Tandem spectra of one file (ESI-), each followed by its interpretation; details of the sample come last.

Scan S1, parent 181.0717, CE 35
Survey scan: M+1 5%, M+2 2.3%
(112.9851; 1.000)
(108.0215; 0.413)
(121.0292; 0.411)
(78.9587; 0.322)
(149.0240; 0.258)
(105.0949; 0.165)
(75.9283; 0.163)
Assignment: Ion formula probably C6H13O6-. Some main peaks are unassigned, so the spectrum may be mixed. Observed at 10.9 min.

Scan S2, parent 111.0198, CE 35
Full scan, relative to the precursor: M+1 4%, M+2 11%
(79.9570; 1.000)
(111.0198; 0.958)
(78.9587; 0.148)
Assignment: Likely inorganic or metal-containing ion. Observed at 10.9 min.

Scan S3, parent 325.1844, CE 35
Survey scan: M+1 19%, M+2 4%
(325.1842; 1.000) [C18H29O3S- (precursor)]
(183.0119; 0.454) [C8H7O3S- (loss of C10H22)]
(184.0199; 0.051) [C8H8O3S-•]
(197.0275; 0.023) [C9H9O3S- (loss of C9H20)]
(170.0042; 0.015)
(198.0354; 0.010)
Assignment: [M-H]- of C18H30O3S; a weak lead is 4-dodecan-6-ylbenzenesulfonic acid, CCCCCCC(CCCCC)c1ccc(S(=O)(=O)O)cc1 or something close to it. Likely class: Benzene and substituted derivatives. Observed at 10.9 min.
Chance of each structure for C18H30O3S [M-H]-: 4-dodecan-3-ylbenzenesulfonic acid, CCCCCCCCCC(CC)c1ccc(S(=O)(=O)O)cc1, p=0.30; 4-dodecan-2-ylbenzenesulfonic acid, CCCCCCCCCCC(C)c1ccc(S(=O)(=O)O)cc1, p=0.09; 4-dodecan-6-ylbenzenesulfonic acid, CCCCCCC(CCCCC)c1ccc(S(=O)(=O)O)cc1, p=0.03; 4-(4,6,8-trimethylnonan-3-yl)benzenesulfonic acid, CCC(c1ccc(S(=O)(=O)O)cc1)C(C)CC(C)CC(C)C, p=0.03; other, p=0.55

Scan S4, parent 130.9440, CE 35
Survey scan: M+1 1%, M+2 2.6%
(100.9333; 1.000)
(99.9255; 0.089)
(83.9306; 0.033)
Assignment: Likely inorganic or metal-containing ion. Observed at 10.9 min.

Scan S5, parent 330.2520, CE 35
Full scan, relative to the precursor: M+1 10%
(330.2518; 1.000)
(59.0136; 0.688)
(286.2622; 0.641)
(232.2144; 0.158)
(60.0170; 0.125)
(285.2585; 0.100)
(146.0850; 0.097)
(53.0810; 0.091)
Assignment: Ion formula C22H33O2-; adduct and structure open. The selected precursor is its M+1 isotope peak. Observed at 10.9 min.

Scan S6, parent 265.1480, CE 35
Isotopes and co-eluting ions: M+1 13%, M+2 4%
(96.9598; 1.000) [HO4S- (loss of C12H24)]
(265.1477; 0.448) [C12H25O4S- (precursor)]
(79.9570; 0.025)
Assignment: [M-H]- of C12H26O4S; probably Dodecyl sulfate, CCCCCCCCCCCCOS(=O)(=O)O or a near isomer. Observed at 10.9 min.
Chance of each structure for C12H26O4S [M-H]-: Dodecyl sulfate, CCCCCCCCCCCCOS(=O)(=O)O, p=0.71; other, p=0.29

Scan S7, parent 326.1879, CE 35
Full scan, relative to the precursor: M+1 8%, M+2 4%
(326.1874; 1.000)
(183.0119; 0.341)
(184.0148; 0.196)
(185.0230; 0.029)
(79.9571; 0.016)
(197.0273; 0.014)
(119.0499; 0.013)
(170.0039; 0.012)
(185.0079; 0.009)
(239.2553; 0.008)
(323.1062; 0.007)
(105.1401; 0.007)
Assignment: [M-H]- of C18H30O3S; a weak lead is 4-dodecan-6-ylbenzenesulfonic acid, CCCCCCC(CCCCC)c1ccc(S(=O)(=O)O)cc1 or something close to it. Likely class: Benzene and substituted derivatives. The selected precursor is its M+1 isotope peak. Observed at 10.9 min.

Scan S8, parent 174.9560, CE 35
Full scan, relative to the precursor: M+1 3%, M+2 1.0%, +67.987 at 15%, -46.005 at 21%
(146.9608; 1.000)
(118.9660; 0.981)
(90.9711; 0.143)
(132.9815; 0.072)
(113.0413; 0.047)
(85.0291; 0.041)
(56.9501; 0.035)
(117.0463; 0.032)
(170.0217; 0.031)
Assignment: Probably not a sample metabolite as such: calcium adduct ion, CaC3H3O6-. Observed at 10.9 min.

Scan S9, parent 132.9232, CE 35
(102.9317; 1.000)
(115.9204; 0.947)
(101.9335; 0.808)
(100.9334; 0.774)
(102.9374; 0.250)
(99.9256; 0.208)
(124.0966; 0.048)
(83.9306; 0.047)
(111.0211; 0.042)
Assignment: Likely inorganic or metal-containing ion. Observed at 10.9 min.

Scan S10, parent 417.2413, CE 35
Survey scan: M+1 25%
(281.2484; 1.000) [C18H33O2- (loss of C3H5O4P)]
(152.9955; 0.237) [C3H6O5P-]
(417.2402; 0.081) [C21H38O6P- (precursor)]
(78.9588; 0.030)
(282.2520; 0.020)
Assignment: [M-H]- of C21H39O6P; a weak lead is CPA(18:1(9Z)/0:0), CCCCCCCCC=CCCCCCCCC(=O)OCC1COP(=O)(O)O1 or something close to it. Likely class: Glycerophospholipids. Observed at 10.9 min.
Chance of each structure for C21H39O6P [M-H]-: CPA(18:1(9Z)/0:0), CCCCCCCCC=CCCCCCCCC(=O)OCC1COP(=O)(O)O1, p=0.66; other, p=0.34

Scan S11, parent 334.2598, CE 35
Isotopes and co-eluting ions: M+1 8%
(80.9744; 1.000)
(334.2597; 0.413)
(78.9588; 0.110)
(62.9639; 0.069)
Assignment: Likely formula C18H39O3P ([M-H]-, ion C18H38O3P-). The selected precursor is its M+1 isotope peak. Observed at 10.9 min.

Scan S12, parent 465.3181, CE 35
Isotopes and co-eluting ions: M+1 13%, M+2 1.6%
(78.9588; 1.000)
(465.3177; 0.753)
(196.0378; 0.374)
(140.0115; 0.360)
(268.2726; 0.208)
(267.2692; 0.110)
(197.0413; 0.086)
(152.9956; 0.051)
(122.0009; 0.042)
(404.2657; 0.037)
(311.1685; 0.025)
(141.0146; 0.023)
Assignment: Ion formula C23H47NO6P-; adduct and structure open. Likely class: Glycerophospholipids. The selected precursor is its M+1 isotope peak. Observed at 10.9 min.

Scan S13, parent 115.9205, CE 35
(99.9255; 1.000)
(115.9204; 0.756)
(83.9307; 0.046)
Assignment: Likely inorganic or metal-containing ion. Observed at 10.9 min.

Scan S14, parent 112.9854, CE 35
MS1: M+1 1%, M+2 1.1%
(68.9955; 1.000) [CF3- (loss of CO2)]
(84.9904; 0.042) [CF3O- (loss of CO)]
(112.9853; 0.020) [C2F3O2- (precursor)]
Assignment: Likely formula C2HF3O2 ([M-H]-, ion C2F3O2-). Observed at 10.9 min.
Chance of each structure for C2HF3O2 [M-H]-: Trifluoroacetic acid, O=C(O)C(F)(F)F, p=0.49; other, p=0.51

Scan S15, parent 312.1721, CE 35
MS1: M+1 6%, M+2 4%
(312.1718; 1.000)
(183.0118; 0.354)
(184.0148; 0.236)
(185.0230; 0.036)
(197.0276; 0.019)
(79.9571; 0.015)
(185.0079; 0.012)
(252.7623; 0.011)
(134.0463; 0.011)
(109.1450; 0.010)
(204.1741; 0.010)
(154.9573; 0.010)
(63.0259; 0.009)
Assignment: Likely formula C17H28O3S ([M-H]-, ion C17H27O3S-). The selected precursor is its M+1 isotope peak. Observed at 10.9 min.

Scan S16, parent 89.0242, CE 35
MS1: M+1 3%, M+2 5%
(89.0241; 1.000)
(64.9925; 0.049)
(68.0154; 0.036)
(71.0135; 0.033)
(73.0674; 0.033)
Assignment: Ion formula probably C3H5O3-. This scan alone may not settle the call. Observed at 11.0 min.

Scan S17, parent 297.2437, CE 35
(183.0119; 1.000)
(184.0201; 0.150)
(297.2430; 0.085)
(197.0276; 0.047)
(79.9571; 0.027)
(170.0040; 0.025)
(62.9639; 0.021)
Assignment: Likely formula C18H34O3 ([M-H]-, ion C18H33O3-). The spectrum may be mixed. Observed at 11.0 min.

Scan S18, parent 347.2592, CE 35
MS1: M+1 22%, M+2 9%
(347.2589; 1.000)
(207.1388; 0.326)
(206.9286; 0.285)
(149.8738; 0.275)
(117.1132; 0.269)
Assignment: Tentatively the lipid FA 22:4;O (C22H36O3, [M-H]-). Observed at 11.0 min.

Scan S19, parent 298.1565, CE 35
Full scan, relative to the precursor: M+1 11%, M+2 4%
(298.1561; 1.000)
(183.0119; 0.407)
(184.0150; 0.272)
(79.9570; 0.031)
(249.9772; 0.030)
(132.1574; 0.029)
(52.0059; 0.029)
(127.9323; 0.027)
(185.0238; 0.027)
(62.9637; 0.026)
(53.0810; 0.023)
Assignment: Likely formula C16H26O3S ([M-H]-, ion C16H25O3S-). Likely class: Benzene and substituted derivatives. The selected precursor is its M+1 isotope peak. Observed at 11.0 min.

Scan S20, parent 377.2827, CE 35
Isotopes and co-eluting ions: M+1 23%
(78.9587; 1.000) [O3P-]
(377.2825; 0.386) [C20H42O4P- (precursor)]
(237.1254; 0.082) [C10H22O4P- (loss of C10H20)]
Assignment: Likely formula C20H43O4P ([M-H]-, ion C20H42O4P-). Observed at 11.0 min.
Chance of each structure for C20H43O4P [M-H]-: didecyl hydrogen phosphate, CCCCCCCCCCOP(=O)(O)OCCCCCCCCCC, p=0.25; icosyl dihydrogen phosphate, CCCCCCCCCCCCCCCCCCCCOP(=O)(O)O, p=0.22; 2-octyldodecyl dihydrogen phosphate, CCCCCCCCCCC(CCCCCCCC)COP(=O)(O)O, p=0.07; (6,6-dibutyl-2-ethyldecyl) dihydrogen phosphate, CCCCC(CCCC)(CCCC)CCCC(CC)COP(=O)(O)O, p=0.05; 3,7,11,15-tetramethylhexadecyl dihydrogen phosphate, CC(C)CCCC(C)CCCC(C)CCCC(C)CCOP(=O)(O)O, p=0.03; other, p=0.38

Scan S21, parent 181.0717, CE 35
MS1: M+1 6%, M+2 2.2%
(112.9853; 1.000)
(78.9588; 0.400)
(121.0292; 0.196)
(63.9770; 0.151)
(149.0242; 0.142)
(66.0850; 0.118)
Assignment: Ion formula probably C6H13O6-. Some main peaks are unassigned, so the spectrum may be mixed. Observed at 11.0 min.

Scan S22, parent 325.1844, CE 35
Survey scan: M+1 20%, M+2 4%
(325.1842; 1.000) [C18H29O3S- (precursor)]
(183.0119; 0.437) [C8H7O3S- (loss of C10H22)]
(184.0199; 0.056) [C8H8O3S-•]
(197.0276; 0.022) [C9H9O3S- (loss of C9H20)]
(170.0040; 0.015)
(198.0354; 0.010)
Assignment: [M-H]- of C18H30O3S; a weak lead is 4-dodecan-6-ylbenzenesulfonic acid, CCCCCCC(CCCCC)c1ccc(S(=O)(=O)O)cc1 or something close to it. Observed at 11.0 min.
Chance of each structure for C18H30O3S [M-H]-: 4-dodecan-3-ylbenzenesulfonic acid, CCCCCCCCCC(CC)c1ccc(S(=O)(=O)O)cc1, p=0.30; 4-dodecan-2-ylbenzenesulfonic acid, CCCCCCCCCCC(C)c1ccc(S(=O)(=O)O)cc1, p=0.09; 4-dodecan-6-ylbenzenesulfonic acid, CCCCCCC(CCCCC)c1ccc(S(=O)(=O)O)cc1, p=0.03; 4-(4,6,8-trimethylnonan-3-yl)benzenesulfonic acid, CCC(c1ccc(S(=O)(=O)O)cc1)C(C)CC(C)CC(C)C, p=0.03; other, p=0.55

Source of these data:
Source: Homo sapiens
Acquired on: Thermo Fusion Tribrid Orbitrap
Treatment: after FMT-AID
Clinical group: ulcerative colitis
Material: colon biopsy
Run details: sample source: Biopsy; factor: Post-FMT; chromatography: Reversed phase; ACQUITY UPLC CSH C18 (100 x 1 mm, 1.7 um)
Project: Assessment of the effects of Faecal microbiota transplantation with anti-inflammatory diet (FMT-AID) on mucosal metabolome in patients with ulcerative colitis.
